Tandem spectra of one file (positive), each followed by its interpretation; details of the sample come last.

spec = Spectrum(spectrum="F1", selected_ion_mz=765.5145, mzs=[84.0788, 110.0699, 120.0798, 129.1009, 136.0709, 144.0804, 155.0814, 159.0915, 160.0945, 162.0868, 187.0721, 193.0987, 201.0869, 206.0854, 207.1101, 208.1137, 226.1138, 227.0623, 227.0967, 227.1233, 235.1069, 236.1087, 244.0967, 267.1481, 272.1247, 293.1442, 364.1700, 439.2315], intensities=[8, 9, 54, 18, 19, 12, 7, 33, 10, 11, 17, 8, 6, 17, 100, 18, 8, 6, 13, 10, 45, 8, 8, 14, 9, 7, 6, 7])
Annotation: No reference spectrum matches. No confident formula. By mass alone: 144.0804 C10H10N+, 120.0798 C8H10N+, 84.0788 C5H10N+. tR 5.1 min.

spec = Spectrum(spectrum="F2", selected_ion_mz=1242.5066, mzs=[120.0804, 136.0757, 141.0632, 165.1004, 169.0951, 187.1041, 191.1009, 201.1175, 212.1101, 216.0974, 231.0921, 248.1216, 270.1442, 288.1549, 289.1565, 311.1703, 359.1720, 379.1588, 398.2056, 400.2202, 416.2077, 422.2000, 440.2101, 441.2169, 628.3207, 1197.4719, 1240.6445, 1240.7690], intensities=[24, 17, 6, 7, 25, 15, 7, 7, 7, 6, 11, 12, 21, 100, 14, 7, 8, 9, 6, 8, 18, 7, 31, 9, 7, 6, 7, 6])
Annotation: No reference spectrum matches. No confident formula. By mass alone: 136.0757 C8H10NO+, 120.0804 C8H10N+. tR 5.8 min.

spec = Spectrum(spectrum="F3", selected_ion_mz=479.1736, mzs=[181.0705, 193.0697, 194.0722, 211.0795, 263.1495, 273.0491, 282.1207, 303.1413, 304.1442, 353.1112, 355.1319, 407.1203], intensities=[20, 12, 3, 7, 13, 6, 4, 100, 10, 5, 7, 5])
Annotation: Likely formula C19H28N4O9 ([M+Na]+, ion C19H28N4NaO9+). Class: Organooxygen compounds. Another ion of the same compound would help confirm this. tR 3.2 min.

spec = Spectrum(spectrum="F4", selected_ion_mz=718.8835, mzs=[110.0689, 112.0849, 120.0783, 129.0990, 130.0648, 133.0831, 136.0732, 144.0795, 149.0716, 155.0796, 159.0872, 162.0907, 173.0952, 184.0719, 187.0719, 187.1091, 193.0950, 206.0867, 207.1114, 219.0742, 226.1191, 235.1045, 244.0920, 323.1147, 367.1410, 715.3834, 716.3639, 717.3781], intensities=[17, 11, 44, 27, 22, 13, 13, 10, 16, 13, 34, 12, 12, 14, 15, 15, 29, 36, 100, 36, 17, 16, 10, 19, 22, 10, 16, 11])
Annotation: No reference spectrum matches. No confident formula. By mass alone: 144.0795 C10H10N+, 130.0648 C9H8N+. tR 5.2 min.

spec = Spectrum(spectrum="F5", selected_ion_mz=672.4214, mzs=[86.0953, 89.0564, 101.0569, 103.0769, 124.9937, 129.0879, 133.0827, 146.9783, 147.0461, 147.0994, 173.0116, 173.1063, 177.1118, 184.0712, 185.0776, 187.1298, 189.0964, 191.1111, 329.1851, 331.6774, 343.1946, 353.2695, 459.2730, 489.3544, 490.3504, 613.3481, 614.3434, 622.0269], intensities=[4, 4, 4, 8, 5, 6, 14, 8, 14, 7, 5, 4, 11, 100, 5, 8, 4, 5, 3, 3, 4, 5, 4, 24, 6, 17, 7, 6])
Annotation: Best ion formula, uncertain: C33H64NNaO9P+. tR 7.7 min.
Assigned peaks: 86.0953: C5H12N+ | 147.0994: C7H15O3+ | 187.1298: C10H19O3+

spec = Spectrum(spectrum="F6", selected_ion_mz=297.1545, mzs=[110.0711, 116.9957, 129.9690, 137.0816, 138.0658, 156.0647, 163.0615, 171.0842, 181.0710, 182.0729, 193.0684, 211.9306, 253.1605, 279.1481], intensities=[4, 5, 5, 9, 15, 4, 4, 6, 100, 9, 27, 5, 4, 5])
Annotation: [M+H]+ of C13H20N4O4; a weak lead is 1-(6,6-dihydroxyhexyl)-3,7-dimethylpurine-2,6-dione, Cn1cnc2c1c(=O)n(CCCCCC(O)O)c(=O)n2C or something close to it. Class: Imidazopyrimidines. tR 2.7 min.
Possible structures for C13H20N4O4 [M+H]+ (probability): 1-(5,6-dihydroxyhexyl)-3,7-dimethylpurine-2,6-dione, Cn1cnc2c1c(=O)n(CCCCC(O)CO)c(=O)n2C (22%) | 1-(6,6-dihydroxyhexyl)-3,7-dimethylpurine-2,6-dione, Cn1cnc2c1c(=O)n(CCCCCC(O)O)c(=O)n2C (14%) | 1-(4,5-dihydroxyhexyl)-3,7-dimethylpurine-2,6-dione, CC(O)C(O)CCCn1c(=O)c2c(ncn2C)n(C)c1=O (8%) | CC(O)CC(O)CCn1c(=O)c2c(ncn2C)n(C)c1=O (in silico) (5%) | something else (51%)
Assigned peaks: 110.0711: C5H8N3+ (C8H13NO4 lost) | 137.0816: C6H9N4+ (C7H12O4 lost) | 138.0658: C6H8N3O+ (C7H13NO3 lost) | 156.0647: C7H10NO3+ (C6H11N3O lost) | 181.0710: C7H9N4O2+ (C6H12O2 lost)

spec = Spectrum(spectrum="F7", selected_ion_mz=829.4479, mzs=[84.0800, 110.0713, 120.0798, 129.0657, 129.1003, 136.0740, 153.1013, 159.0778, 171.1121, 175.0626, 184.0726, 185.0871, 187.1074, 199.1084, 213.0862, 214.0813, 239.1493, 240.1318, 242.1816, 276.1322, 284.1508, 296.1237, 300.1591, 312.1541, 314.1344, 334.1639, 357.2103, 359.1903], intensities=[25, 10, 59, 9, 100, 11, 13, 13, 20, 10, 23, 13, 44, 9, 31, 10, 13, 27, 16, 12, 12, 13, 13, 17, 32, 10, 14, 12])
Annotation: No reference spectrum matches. No confident formula. By mass alone: 120.0798 C8H10N+, 84.0800 C5H10N+. tR 5.4 min.

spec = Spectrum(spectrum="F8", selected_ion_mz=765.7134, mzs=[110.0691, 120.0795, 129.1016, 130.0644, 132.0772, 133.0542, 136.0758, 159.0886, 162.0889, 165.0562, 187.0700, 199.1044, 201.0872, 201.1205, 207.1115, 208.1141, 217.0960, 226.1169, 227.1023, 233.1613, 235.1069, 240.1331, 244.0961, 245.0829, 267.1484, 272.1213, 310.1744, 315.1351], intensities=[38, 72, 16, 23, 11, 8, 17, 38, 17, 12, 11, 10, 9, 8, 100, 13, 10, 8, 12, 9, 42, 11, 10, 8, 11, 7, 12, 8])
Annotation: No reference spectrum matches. No confident formula. By mass alone: 130.0644 C9H8N+, 120.0795 C8H10N+. tR 4.9 min.

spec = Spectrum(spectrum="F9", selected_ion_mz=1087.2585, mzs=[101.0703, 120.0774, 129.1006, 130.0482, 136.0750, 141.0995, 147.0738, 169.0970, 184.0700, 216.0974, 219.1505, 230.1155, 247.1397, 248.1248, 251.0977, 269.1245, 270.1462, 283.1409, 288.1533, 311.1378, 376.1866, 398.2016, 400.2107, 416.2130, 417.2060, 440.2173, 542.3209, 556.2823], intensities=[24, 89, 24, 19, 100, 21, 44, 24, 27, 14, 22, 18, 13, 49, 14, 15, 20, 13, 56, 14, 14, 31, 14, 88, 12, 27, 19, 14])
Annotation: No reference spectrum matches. No confident formula. By mass alone: 147.0738 C5H11N2O3+, 101.0703 C4H9N2O+. tR 6.2 min.

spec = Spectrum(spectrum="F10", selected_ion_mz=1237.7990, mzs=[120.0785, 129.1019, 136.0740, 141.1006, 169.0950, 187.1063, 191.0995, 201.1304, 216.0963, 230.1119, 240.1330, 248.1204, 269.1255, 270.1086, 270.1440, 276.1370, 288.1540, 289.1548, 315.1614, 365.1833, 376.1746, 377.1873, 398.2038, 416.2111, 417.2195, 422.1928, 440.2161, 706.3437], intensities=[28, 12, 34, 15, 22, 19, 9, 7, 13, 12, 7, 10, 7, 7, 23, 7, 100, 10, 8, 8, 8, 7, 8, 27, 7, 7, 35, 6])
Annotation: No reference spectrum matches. No confident formula. By mass alone: 129.1019 C6H13N2O+. tR 5.7 min.

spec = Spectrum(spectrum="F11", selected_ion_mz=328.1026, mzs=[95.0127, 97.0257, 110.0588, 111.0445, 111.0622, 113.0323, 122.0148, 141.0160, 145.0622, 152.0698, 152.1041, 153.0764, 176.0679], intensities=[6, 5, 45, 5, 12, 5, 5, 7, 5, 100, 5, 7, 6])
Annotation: [M+H]+ of C14H17NO8; a weak lead is Acetaminophen glucuronide, CC(=O)Nc1ccc(OC2OC(C(=O)O)C(O)C(O)C2O)cc1 or something close to it. Class: Organooxygen compounds. tR 0.7 min.
Possible structures for C14H17NO8 [M+H]+ (probability): Acetaminophen glucuronide, CC(=O)Nc1ccc(OC2OC(C(=O)O)C(O)C(O)C2O)cc1 (70%) | something else (30%)
Assigned peaks: 95.0127: C5H3O2+ | 110.0588: C6H8NO+ | 141.0160: C6H5O4+ (C8H13NO4 lost) | 145.0622: C10H9O+ (C4H9NO7 lost) | 152.0698: C8H10NO2+ (C6H8O6 lost) | 176.0679: C10H10NO2+ (C4H8O6 lost)

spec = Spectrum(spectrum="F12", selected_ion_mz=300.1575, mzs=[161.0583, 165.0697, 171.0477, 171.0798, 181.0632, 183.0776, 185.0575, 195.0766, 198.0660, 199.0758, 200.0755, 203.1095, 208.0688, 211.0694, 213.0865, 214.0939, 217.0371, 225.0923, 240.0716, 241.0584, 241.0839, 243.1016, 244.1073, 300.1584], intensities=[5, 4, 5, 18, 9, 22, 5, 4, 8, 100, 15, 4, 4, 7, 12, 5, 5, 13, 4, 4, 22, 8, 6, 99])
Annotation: Composition C18H22NO3+; not identified further. This scan alone may not settle the call. tR 2.1 min.

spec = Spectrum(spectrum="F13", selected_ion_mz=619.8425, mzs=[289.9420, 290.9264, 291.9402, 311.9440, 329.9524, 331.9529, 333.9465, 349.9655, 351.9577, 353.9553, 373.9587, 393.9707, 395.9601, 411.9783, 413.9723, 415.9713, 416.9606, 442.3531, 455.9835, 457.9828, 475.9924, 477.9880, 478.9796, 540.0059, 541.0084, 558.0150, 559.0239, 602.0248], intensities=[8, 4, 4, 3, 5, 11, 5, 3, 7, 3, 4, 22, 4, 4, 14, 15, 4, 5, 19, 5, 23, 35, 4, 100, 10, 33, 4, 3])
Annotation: Reads as inorganic or metal-containing ion. tR 4.9 min.

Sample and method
Organism: Homo sapiens
MS platform: maXis
Material: plasma
Title: S aureus infection biomarkers
Keywords: GNPS, Metabolomics, plasma, human
